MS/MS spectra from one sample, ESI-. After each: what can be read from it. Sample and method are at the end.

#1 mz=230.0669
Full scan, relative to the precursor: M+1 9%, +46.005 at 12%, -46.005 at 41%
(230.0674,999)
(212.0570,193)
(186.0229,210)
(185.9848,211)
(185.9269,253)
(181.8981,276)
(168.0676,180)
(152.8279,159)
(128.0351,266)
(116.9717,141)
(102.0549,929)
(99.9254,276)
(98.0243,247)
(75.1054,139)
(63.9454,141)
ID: Precursor loses C5H8O4 to 98.0243. Tentative formulas, best first: C9H12NO6- 0.95. Under C9H12NO6-: fragment formulas: 128.0351 C5H6NO3-, 102.0549 C4H8NO2-, 98.0243 C4H4NO2-. RT = 151 s Collision energy 40.

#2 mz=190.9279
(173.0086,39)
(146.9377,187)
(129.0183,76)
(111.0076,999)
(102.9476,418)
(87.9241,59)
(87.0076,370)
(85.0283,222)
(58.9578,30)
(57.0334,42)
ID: Reads as inorganic or metal-containing ion. Confidence 0.80. The spectrum may be mixed. RT = 152 s Collision energy 40.

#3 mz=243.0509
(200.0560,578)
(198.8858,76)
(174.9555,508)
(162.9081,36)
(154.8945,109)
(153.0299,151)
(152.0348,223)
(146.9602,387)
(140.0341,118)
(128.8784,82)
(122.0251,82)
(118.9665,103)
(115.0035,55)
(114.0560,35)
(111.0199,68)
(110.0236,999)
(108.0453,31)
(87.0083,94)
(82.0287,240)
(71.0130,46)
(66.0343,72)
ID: Reads as inorganic or metal-containing ion. This scan alone may not settle the call. Confidence 0.78. The spectrum may be mixed. RT = 152 s Collision energy 40.

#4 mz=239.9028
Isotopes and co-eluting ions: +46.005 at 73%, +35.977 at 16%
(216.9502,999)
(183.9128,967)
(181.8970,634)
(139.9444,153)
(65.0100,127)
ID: Reads as inorganic or metal-containing ion. Confidence 0.65. RT = 152 s Collision energy 40.

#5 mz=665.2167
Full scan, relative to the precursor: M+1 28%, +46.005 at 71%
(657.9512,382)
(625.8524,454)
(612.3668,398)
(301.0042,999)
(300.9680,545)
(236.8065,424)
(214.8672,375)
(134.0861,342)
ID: Best ion formula, uncertain: C24H41O21-. This scan alone may not settle the call. Some main peaks are unassigned, so the spectrum may be mixed. RT = 152 s Collision energy 40.

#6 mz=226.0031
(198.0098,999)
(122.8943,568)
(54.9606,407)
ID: Reads as inorganic or metal-containing ion. This scan alone may not settle the call. Confidence 0.78. The spectrum may be mixed. RT = 152 s Collision energy 40.

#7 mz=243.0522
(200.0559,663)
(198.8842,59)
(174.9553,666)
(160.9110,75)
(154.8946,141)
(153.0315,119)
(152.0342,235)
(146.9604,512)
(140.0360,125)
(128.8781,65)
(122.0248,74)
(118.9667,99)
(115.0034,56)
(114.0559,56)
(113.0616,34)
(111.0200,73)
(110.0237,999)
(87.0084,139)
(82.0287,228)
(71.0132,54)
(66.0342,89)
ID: Unassigned. The spectrum may be mixed. RT = 153 s Collision energy 40.

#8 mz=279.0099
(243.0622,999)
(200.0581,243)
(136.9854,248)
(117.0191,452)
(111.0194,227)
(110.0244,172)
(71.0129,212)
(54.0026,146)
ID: No annotation. The spectrum may be mixed. RT = 153 s Collision energy 40.

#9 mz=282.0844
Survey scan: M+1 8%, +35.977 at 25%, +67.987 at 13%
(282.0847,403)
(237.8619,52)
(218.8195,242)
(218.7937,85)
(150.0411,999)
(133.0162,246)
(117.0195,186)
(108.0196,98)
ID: Tentatively Guanosine, Nc1nc2c(ncn2C2OC(CO)C(O)C2O)c(=O)[nH]1 or a related isomer (C10H13N5O5, [M-H]-). Likely class: Purine nucleosides. Confidence 0.61. RT = 153 s Collision energy 40.
Peaks: 282.0847 precursor; 150.0411 C5H4N5O-; 108.0196 C4H2N3O-
Ranked candidates for C10H13N5O5 [M-H]-: Guanosine, Nc1nc2c(ncn2C2OC(CO)C(O)C2O)c(=O)[nH]1: 20%; Crotonoside, Nc1nc(O)nc2c1ncn2C1OC(CO)C(O)C1O: 3%; something else: 77%

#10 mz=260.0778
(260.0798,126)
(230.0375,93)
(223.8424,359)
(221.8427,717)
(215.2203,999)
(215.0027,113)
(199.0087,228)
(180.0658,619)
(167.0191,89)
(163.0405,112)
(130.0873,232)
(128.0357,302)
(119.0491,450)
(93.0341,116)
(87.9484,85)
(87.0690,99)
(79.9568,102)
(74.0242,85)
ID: Precursor loses C5H8O4 to 128.0357. The spectrum may be mixed. RT = 153 s Collision energy 40.

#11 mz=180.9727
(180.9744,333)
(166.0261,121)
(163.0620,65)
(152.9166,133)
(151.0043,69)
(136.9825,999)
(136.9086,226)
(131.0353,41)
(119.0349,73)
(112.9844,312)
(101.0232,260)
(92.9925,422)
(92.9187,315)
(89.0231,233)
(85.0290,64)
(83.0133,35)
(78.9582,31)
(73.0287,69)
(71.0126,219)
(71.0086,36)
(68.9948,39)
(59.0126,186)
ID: Reads as inorganic or metal-containing ion. Confidence 0.80. The spectrum may be mixed. RT = 154 s Collision energy 40.

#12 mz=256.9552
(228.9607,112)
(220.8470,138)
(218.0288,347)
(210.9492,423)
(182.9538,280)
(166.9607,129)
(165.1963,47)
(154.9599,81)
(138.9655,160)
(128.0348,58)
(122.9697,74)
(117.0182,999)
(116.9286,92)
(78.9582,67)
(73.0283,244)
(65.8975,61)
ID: Reads as inorganic or metal-containing ion. Confidence 0.80. The spectrum may be mixed. RT = 154 s Collision energy 40.

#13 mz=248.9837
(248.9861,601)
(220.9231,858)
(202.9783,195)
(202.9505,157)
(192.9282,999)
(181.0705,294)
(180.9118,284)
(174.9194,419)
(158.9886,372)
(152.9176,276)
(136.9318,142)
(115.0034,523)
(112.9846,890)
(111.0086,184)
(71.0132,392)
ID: Reads as inorganic or metal-containing ion. Confidence 0.80. The spectrum may be mixed. RT = 154 s Collision energy 40.

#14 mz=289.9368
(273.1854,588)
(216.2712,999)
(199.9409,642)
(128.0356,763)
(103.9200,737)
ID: Reads as inorganic or metal-containing ion. This scan alone may not settle the call. Confidence 0.78. RT = 154 s Collision energy 40.

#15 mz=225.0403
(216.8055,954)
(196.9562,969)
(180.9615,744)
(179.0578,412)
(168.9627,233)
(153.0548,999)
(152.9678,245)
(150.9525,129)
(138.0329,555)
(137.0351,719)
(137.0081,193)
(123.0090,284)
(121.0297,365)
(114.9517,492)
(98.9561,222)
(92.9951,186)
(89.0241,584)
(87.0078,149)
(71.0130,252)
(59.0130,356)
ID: The ion is C10H9O6-. This scan alone may not settle the call. Some main peaks are unassigned, so the spectrum may be mixed. The spectrum may be mixed. RT = 155 s Collision energy 40.

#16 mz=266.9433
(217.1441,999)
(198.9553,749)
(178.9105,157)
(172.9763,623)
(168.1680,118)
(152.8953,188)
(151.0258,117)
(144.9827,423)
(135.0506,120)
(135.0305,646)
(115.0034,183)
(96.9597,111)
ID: Reads as inorganic or metal-containing ion. Confidence 0.80. The spectrum may be mixed. RT = 155 s Collision energy 40.

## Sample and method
Source: Triticum aestivum
Instrument: Thermo Q Exactive HF-X Orbitrap
This injection: strain: Zhoumai 22; extract: 80% methanol; method: negative polarity, C18; material: grain; sample source: wheat grains; cultivar: ZM22
Dataset: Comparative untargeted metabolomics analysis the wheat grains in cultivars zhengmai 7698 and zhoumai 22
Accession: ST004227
